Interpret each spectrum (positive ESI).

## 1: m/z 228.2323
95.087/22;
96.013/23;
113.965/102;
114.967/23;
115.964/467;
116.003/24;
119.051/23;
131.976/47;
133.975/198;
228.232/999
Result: Ion formula probably C14H30NO+. This scan alone may not settle the call. Eluted at 5 s.

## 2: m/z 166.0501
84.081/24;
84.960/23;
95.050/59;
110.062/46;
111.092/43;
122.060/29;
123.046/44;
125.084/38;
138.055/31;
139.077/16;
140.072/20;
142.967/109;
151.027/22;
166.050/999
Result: Ion formula probably C8H8NO3+. This scan alone may not settle the call. Eluted at 8 s.

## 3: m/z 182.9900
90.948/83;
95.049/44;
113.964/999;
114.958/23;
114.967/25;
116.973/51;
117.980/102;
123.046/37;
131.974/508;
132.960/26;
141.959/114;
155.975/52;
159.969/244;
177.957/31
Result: Likely inorganic or metal-containing ion. (p = 0.80). Eluted at 8 s.

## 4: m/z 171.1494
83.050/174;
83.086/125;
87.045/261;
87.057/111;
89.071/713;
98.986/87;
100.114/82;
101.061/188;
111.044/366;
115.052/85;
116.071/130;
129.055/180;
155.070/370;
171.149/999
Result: Ion formula probably C9H19N2O+. Eluted at 9 s.

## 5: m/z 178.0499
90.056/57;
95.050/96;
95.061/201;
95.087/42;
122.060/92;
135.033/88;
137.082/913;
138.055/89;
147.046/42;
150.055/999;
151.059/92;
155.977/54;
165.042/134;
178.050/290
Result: Ion formula probably C9H8NO3+. (p = 0.89). Eluted at 9 s.
Structure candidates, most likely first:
  5-Methoxyisatin, COc1ccc2c(c1)C(=O)C(=O)N2 as [M+H]+: 0.09
  2-Hydroxy-7-methoxy-2H-1,4-benzoxazin-3(4H)-one, COc1ccc2c(c1)OC(O)C(=O)N2 as [M+H-H2O]+: 0.09
  other: 0.82
Assigned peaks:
  178.050 precursor
  165.042 C8H7NO3+•
  150.055 C8H8NO2+
  122.060 C7H8NO+
  95.050 C6H7O+

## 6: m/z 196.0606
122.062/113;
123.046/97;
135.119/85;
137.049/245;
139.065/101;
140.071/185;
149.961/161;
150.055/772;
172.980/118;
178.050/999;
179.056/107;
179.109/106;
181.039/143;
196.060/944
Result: Likely formula C9H9NO4 ([M+H]+, ion C9H10NO4+). (p = 0.90). Eluted at 10 s.
Structure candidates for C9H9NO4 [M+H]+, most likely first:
  2-Hydroxy-7-methoxy-2H-1,4-benzoxazin-3(4H)-one, COc1ccc2c(c1)OC(O)C(=O)N2: 0.37
  other: 0.63
Assigned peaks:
  196.060 precursor
  178.050 C9H8NO3+
  150.055 C8H8NO2+
  140.071 C7H10NO2+

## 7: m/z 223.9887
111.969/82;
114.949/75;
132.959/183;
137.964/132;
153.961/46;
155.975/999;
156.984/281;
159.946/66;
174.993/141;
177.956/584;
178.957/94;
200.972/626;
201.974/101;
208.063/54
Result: Likely inorganic or metal-containing ion. (p = 0.80). Eluted at 10 s.

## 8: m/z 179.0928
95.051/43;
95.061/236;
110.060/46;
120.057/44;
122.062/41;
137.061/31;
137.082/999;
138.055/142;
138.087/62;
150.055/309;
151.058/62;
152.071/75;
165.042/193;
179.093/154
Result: Ion formula probably C8H11N4O+. (p = 0.71). Eluted at 12 s.
Assigned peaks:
  179.093 precursor
  150.055 C6H6N4O+•
  137.082 C6H9N4+
  110.060 C6H8NO+
  95.061 C5H7N2+

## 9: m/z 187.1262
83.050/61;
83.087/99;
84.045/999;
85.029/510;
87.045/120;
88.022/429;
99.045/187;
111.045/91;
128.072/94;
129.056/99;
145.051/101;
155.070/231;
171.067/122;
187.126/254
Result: Ion formula probably C9H19N2S+. This spectrum alone may not be enough to confirm it. Some main peaks are unassigned, so the spectrum may be mixed. Eluted at 13 s.

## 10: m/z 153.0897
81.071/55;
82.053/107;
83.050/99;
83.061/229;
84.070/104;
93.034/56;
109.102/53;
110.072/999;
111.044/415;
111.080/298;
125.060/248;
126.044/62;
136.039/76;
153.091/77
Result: Ion formula probably C9H13O2+. Eluted at 14 s.

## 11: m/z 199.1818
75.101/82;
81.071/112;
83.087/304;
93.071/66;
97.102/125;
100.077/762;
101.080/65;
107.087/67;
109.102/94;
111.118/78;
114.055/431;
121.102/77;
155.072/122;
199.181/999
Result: Ion formula probably C11H23N2O+. Eluted at 17 s.

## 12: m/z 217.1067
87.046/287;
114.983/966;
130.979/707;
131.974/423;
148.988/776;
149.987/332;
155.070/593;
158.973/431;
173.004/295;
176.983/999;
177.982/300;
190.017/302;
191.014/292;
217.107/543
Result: Ion formula C10H17O5+; adduct and structure open. This scan alone may not settle the call. Some main peaks are unassigned, so the spectrum may be mixed. Eluted at 30 s.

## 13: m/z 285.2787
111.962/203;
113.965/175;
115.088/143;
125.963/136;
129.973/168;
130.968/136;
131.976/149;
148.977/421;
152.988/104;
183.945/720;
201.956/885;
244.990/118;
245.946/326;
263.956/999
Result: Ion formula C18H37O2+; adduct and structure open. This scan alone may not settle the call. Some main peaks are unassigned, so the spectrum may be mixed. Eluted at 31 s.

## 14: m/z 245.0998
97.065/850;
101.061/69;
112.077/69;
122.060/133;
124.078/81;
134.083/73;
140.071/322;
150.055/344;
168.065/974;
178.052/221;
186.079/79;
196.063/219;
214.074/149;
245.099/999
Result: Small ions: 122.060 C7H8NO+. No formula scored well. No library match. Eluted at 31 s.

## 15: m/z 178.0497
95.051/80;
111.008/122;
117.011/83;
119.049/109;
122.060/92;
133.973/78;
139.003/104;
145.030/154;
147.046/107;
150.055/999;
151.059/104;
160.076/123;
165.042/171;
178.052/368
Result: Likely formula C9H7NO3 ([M+H]+, ion C9H8NO3+). This scan alone may not settle the call. (p = 0.77). Eluted at 31 s.
Structure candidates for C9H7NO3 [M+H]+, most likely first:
  5-Methoxyisatin, COc1ccc2c(c1)C(=O)C(=O)N2: 0.19
  other: 0.81
Assigned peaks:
  178.052 precursor
  165.042 C8H7NO3+•
  150.055 C8H8NO2+
  122.060 C7H8NO+
  119.049 C8H7O+
  111.008 C5H3O3+

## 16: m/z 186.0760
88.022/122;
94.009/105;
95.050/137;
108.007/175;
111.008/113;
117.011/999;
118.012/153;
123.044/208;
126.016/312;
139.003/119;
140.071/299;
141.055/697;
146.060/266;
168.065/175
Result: Ion formula C8H12NO4+; adduct and structure open. Some main peaks are unassigned, so the spectrum may be mixed. Eluted at 32 s.

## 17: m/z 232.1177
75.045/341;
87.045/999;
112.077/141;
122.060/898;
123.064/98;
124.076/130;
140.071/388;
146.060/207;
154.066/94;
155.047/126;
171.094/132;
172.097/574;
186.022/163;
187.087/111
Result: Ion formula probably C10H18NO5+. (p = 0.81). Eluted at 32 s.
Structure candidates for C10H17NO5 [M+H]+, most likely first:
  2-[acetyl(2-acetyloxyethyl)amino]ethyl acetate, CC(=O)OCCN(CCOC(C)=O)C(C)=O: 0.19
  other: 0.81
Assigned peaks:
  172.097 C8H14NO3+
  146.060 C9H8NO+
  140.071 C7H10NO2+
  124.076 C7H10NO+
  122.060 C7H8NO+
  87.045 C4H7O2+
  75.045 C3H7O2+

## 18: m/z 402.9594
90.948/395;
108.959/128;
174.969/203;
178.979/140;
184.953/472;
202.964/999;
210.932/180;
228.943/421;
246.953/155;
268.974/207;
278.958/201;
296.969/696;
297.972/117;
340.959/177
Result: Likely inorganic or metal-containing ion. (p = 0.80). Eluted at 33 s.

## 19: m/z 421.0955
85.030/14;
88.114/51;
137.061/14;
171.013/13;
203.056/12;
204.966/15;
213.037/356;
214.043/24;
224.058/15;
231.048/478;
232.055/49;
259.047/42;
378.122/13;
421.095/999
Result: Ion formula probably C14H22NaO13+. (p = 0.80). Eluted at 34 s.
Structure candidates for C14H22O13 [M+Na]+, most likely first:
  Ammonium alginate, COC1OC(C(=O)O)C(OC2OC(C(=O)O)C(OC)C(O)C2O)C(O)C1O: 0.26
  COC(=O)C1OC(OC2OC(C(=O)OC)C(O)C(O)C2O)C(O)C(O)C1O: 0.05
  COC(=O)C1OC(OC2C(O)OC(C(=O)OC)C(O)C2O)C(O)C(O)C1O: 0.03
  COC1C(C(=O)O)OC(OC2C(C(=O)O)OC(O)C(O)C2OC)C(O)C1O: 0.03
  other: 0.63
Assigned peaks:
  421.095 precursor
  259.047 C10H11O8+
  231.048 C7H12NaO7+
  213.037 C7H10NaO6+

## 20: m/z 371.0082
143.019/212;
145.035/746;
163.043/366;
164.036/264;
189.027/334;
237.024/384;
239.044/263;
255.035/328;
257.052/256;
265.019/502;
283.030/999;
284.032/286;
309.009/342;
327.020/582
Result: Precursor loses CO2 to 327.020. No formula scored well. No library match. Eluted at 34 s.

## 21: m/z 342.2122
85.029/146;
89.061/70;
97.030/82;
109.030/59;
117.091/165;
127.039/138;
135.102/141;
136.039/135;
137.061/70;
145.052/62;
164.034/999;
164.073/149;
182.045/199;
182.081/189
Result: Small ions: 135.102 C6H15O3+, 117.091 C6H13O2+, 85.029 C4H5O2+. No formula scored well. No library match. Eluted at 34 s.

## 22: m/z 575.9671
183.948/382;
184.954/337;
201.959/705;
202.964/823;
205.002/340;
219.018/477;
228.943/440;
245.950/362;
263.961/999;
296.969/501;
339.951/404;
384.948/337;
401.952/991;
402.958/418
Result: Likely inorganic or metal-containing ion. (p = 0.80). Eluted at 34 s.

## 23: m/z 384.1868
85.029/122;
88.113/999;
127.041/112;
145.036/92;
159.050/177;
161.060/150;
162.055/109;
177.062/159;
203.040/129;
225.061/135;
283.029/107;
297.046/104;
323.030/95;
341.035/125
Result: Ion formula C15H30NO10+; adduct and structure open. This scan alone may not settle the call. (p = 0.91). Eluted at 35 s.
Assigned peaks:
  225.061 C7H13O8+
  203.040 C4H11O9+
  162.055 C9H8NO2+
  161.060 C10H9O2+
  85.029 C4H5O2+

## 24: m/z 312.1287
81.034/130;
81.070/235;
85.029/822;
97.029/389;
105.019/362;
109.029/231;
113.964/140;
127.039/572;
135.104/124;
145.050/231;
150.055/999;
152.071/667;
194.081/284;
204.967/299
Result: Small ions: 109.029 C6H5O2+, 105.019 C3H5O4+, 97.029 C5H5O2+, 85.029 C4H5O2+, 81.070 C6H9+, 81.034 C5H5O+. No formula scored well. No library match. Eluted at 35 s.

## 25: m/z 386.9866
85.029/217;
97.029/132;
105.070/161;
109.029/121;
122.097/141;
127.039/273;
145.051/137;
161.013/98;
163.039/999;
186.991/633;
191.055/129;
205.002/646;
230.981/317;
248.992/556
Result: Small ions: 122.097 C8H12N+, 109.029 C6H5O2+, 105.070 C8H9+, 97.029 C5H5O2+, 85.029 C4H5O2+. No formula scored well. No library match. Eluted at 35 s.

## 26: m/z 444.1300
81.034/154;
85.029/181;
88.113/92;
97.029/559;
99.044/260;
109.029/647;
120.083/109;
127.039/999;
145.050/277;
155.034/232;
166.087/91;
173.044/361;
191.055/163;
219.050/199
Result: Small ions: 109.029 C6H5O2+, 99.044 C5H7O2+, 97.029 C5H5O2+, 88.113 C5H14N+, 85.029 C4H5O2+, 81.034 C5H5O+. No formula scored well. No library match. Eluted at 36 s.

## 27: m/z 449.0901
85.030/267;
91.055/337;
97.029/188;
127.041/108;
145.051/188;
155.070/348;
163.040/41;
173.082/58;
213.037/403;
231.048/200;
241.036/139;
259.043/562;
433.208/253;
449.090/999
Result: [M+Na]+ of C15H22O14; a weak lead is COC(=O)C1OC(OC2(C(=O)OC)OC(C(=O)OC)C(O)C2O)C(O)C(O)C1O or something close to it. (p = 0.51). Eluted at 36 s.
Structure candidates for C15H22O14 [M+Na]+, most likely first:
  COC(=O)C1OC(OC2(C(=O)OC)OC(C(=O)OC)C(O)C2O)C(O)C(O)C1O: 0.28
  COC1C(C(=O)O)OC(OC2C(C(=O)O)OC(O)C(O)C2OC(C)=O)C(O)C1O (in silico): 0.05
  other: 0.67
Assigned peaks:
  449.090 precursor
  259.043 C8H12NaO8+
  231.048 C7H12NaO7+
  213.037 C7H10NaO6+
  173.082 C8H13O4+
  155.070 C8H11O3+
  97.029 C5H5O2+
  91.055 C7H7+

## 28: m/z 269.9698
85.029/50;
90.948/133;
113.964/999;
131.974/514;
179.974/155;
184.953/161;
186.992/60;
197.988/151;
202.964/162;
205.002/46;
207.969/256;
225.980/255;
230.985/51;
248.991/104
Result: Likely inorganic or metal-containing ion. (p = 0.80). Eluted at 38 s.

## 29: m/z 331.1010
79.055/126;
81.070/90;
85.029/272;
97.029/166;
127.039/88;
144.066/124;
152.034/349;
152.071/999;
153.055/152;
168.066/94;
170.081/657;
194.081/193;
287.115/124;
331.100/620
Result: Ion formula probably C12H20NaO9+. This ion alone may not settle the call. Some main peaks are unassigned, so the spectrum may be mixed. Eluted at 38 s.

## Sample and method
Sample origin: Zea mays
MS platform: Q-Exactive
Health: infected
Method: Q-Exactive LC-MS/MS
Project: 3D-Maize I
Tags: Maize, Metabolomics, LC-MS/MS
Accession: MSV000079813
